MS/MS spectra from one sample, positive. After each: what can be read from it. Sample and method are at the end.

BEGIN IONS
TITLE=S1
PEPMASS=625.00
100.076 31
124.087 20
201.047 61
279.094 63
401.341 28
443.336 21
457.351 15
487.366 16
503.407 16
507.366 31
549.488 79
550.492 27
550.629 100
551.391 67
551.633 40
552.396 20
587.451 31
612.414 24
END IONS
Reads as siloxane background ion. This scan alone may not settle the call. Retention time: 12.5 min.

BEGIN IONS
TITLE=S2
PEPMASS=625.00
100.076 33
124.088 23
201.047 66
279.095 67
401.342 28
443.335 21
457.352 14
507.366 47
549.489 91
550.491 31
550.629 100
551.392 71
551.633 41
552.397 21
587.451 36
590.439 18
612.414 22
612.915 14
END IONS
Reads as siloxane background ion. This scan alone may not settle the call. Retention time: 12.5 min.

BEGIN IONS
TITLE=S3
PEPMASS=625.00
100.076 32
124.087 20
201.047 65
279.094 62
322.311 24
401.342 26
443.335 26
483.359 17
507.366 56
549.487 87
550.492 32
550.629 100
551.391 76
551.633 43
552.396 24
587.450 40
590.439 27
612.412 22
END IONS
Reads as siloxane background ion. This scan alone may not settle the call. Retention time: 12.5 min.

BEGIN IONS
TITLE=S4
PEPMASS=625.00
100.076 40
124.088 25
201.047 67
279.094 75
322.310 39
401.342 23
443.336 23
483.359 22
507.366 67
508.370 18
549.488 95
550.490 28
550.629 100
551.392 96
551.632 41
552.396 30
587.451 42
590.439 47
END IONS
Reads as siloxane background ion. This scan alone may not settle the call. Retention time: 12.5 min.

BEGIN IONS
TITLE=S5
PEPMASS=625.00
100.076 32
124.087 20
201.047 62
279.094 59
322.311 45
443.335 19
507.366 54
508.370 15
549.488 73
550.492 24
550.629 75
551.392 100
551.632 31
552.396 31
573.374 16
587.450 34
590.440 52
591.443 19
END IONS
Reads as siloxane background ion. This scan alone may not settle the call. Retention time: 12.5 min.

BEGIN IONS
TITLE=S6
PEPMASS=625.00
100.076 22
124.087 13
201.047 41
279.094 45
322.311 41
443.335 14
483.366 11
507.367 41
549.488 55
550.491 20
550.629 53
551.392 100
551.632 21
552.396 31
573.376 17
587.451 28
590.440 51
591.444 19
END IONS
Reads as siloxane background ion. This scan alone may not settle the call. Retention time: 12.5 min.

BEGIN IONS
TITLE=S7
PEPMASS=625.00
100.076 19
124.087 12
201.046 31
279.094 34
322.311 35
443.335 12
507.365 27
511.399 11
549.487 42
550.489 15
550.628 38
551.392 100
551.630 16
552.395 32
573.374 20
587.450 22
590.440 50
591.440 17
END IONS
Reads as siloxane background ion. This scan alone may not settle the call. Retention time: 12.5 min.

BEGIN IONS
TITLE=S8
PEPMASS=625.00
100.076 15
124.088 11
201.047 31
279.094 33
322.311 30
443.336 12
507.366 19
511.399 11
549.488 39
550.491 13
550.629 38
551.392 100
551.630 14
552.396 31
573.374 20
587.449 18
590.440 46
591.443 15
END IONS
Reads as siloxane background ion. This scan alone may not settle the call. Retention time: 12.6 min.

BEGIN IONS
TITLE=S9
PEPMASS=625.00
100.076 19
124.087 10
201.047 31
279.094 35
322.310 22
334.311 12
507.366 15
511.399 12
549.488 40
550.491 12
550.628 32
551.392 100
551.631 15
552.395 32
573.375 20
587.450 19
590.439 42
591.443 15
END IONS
Reads as siloxane background ion. This scan alone may not settle the call. Retention time: 12.6 min.

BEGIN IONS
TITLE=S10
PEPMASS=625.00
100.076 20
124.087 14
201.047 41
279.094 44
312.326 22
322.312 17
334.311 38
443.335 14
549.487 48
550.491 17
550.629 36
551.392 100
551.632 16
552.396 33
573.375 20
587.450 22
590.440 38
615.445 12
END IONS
Reads as siloxane background ion. This scan alone may not settle the call. Retention time: 12.6 min.

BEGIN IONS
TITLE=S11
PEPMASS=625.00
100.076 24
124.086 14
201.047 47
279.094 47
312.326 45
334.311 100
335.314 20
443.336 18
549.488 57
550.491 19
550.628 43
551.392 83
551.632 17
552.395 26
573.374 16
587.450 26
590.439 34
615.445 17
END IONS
Reads as siloxane background ion. This scan alone may not settle the call. Retention time: 12.6 min.

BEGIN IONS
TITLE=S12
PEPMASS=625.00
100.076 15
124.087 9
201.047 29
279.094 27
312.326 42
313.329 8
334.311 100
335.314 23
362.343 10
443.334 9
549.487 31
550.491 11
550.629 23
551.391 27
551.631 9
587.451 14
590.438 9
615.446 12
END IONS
Reads as siloxane background ion. This scan alone may not settle the call. Retention time: 12.6 min.

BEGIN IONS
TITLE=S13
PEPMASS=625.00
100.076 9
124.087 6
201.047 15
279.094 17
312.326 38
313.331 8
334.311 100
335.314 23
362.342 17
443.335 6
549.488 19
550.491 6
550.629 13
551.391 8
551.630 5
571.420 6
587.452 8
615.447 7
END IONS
Reads as siloxane background ion. This scan alone may not settle the call. Retention time: 12.6 min.

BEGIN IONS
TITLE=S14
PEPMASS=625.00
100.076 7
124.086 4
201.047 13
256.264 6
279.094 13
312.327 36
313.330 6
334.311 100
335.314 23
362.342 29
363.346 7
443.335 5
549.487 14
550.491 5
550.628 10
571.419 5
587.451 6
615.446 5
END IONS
Reads as siloxane background ion. This scan alone may not settle the call. Retention time: 12.6 min.

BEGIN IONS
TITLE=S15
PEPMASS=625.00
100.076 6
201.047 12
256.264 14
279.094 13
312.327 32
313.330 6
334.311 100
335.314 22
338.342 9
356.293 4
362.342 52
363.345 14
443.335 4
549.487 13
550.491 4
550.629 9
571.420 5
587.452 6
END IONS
Reads as siloxane background ion. This scan alone may not settle the call. Retention time: 12.6 min.

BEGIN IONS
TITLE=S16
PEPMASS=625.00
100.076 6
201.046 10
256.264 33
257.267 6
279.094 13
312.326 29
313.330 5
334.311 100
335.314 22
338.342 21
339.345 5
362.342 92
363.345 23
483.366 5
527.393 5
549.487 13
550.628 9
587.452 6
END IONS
Reads as siloxane background ion. This scan alone may not settle the call. Retention time: 12.6 min.

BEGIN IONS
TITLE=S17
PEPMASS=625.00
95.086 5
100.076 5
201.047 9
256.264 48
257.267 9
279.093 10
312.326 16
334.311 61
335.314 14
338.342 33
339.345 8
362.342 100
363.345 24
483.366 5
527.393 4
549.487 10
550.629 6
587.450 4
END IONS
Reads as siloxane background ion. This scan alone may not settle the call. Retention time: 12.6 min.

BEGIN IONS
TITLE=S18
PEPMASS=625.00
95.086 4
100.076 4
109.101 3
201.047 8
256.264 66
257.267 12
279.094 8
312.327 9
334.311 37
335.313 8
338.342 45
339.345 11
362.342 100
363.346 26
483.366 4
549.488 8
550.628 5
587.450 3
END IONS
Reads as siloxane background ion. This scan alone may not settle the call. Retention time: 12.6 min.

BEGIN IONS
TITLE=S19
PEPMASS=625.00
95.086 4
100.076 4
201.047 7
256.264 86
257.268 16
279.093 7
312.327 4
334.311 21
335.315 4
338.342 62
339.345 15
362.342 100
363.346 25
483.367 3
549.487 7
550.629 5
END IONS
Reads as siloxane background ion. This scan alone may not settle the call. Retention time: 12.6 min.

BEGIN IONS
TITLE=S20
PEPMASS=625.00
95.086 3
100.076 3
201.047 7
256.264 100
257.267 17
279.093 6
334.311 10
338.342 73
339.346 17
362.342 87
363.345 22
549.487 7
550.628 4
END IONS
Reads as siloxane background ion. This scan alone may not settle the call. Retention time: 12.6 min.

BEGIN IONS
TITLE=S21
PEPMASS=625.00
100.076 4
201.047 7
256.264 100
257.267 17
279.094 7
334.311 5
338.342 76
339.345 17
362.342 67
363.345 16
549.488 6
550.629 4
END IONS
Reads as siloxane background ion. This scan alone may not settle the call. Retention time: 12.6 min.

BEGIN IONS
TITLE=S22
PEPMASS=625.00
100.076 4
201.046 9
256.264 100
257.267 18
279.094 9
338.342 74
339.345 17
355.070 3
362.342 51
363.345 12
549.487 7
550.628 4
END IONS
Reads as siloxane background ion. This scan alone may not settle the call. Retention time: 12.6 min.

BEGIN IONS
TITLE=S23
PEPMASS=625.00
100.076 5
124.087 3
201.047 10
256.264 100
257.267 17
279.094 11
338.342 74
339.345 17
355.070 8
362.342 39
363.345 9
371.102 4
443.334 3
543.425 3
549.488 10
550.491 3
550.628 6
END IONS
Reads as siloxane background ion. This scan alone may not settle the call. Retention time: 12.6 min.

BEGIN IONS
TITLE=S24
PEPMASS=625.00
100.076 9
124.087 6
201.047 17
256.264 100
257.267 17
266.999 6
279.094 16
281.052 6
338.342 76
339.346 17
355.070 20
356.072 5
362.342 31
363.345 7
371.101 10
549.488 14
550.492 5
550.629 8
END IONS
Reads as siloxane background ion. This scan alone may not settle the call. Retention time: 12.6 min.

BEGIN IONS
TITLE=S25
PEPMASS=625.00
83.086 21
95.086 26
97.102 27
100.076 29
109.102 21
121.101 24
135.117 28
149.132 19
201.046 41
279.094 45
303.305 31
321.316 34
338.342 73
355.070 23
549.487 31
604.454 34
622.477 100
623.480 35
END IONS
Reads as siloxane background ion. This scan alone may not settle the call. Retention time: 12.7 min.

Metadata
Source given for the study: cover crops
Sample: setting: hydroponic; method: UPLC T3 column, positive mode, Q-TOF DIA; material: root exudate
Study: CoverCrop RootExudates LCMS/MS DIA
Tags: cover crops, root exudates
